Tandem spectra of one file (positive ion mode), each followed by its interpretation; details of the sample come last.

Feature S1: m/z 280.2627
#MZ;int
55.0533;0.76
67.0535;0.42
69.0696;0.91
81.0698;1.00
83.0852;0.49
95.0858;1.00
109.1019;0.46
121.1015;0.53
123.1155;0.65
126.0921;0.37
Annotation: Tentative composition C18H34NO+. It comes off at 1097 s.
Fragment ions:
- m/z 55.0533 C4H7+
- m/z 67.0535 C5H7+
- m/z 69.0696 C5H9+
- m/z 81.0698 C6H9+
- m/z 83.0852 C6H11+
- m/z 95.0858 C7H11+
- m/z 109.1019 C8H13+
- m/z 121.1015 C9H13+
- m/z 126.0921 C7H12NO+

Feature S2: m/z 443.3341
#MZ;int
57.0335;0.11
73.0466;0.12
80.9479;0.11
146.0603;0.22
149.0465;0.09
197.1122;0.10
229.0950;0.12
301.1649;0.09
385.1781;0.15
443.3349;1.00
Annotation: Fragments with one fitting formula: 57.0335 C3H5O+. It comes off at 1097 s.

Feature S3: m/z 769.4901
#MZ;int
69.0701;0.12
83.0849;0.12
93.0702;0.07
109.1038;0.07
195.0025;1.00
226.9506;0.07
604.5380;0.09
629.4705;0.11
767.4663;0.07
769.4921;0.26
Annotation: Fragments with one fitting formula: 93.0702 C7H9+, 69.0701 C5H9+. It comes off at 1100 s.

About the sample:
Sample origin: Pseudomonas aeruginosa
Mass spectrometer: timsTOF Pro
Sample metadata: method: reversed-phase C18 LC-MS, ESI positive, timsTOF Pro; time: grown to OD600 about 2; extract: methanol; strain: isolate ESP083; medium: LB medium; material: bacterial cell pellet
Study: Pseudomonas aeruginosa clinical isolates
Keywords: Pseudomonas aeruginosa
